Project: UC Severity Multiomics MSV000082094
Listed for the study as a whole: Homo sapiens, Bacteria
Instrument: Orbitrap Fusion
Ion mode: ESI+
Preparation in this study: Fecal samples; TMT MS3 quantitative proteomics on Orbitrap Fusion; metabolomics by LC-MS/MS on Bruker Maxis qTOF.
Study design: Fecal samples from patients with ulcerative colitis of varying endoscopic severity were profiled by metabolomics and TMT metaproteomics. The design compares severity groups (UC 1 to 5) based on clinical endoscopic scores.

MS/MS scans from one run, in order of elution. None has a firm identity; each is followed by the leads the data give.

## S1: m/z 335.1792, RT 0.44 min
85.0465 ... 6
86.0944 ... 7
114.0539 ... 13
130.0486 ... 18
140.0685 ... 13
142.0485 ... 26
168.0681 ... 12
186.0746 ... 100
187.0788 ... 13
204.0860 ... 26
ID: Best ion formula, uncertain: C14H27N2O7+. Another ion of the same compound would help confirm this.

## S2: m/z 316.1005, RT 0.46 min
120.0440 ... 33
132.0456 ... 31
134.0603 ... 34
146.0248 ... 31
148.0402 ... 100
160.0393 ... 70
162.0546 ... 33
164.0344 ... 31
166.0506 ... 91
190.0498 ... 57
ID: C13H18NO8+; most likely C13H17NO8 as [M+H]+. No structure assigned. (p = 0.97).
Candidates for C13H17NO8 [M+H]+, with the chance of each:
- O=C(O)c1cccc(O)c1NCC(=O)C(O)C(O)C(O)CO (in silico): 0.11
- O=C(O)c1cccc(O)c1NCC1(O)OC(CO)C(O)C1O (in silico): 0.04
- other: 0.85
Fragment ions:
- 120.0440 = C7H6NO+
- 134.0603 = C8H8NO+
- 160.0393 = C9H6NO2+
- 162.0546 = C9H8NO2+
- 164.0344 = C8H6NO3+
- 166.0506 = C8H8NO3+
- 190.0498 = C10H8NO3+

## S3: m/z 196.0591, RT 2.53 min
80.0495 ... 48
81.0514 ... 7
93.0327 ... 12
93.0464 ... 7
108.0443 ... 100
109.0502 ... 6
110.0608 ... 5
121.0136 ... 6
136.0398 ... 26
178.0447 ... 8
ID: [M+H]+ of C9H9NO4, probably N-Acetyl Mesalazine, CC(=O)Nc1ccc(O)c(C(=O)O)c1. (p = 0.82).
Candidates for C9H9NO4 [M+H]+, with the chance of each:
- N-Acetyl Mesalazine, CC(=O)Nc1ccc(O)c(C(=O)O)c1: 0.82
- other: 0.18
Fragment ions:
- 80.0495 = C5H6N+
- 93.0327 = C6H5O+
- 108.0443 = C6H6NO+
- 110.0608 = C6H8NO+
- 136.0398 = C7H6NO2+
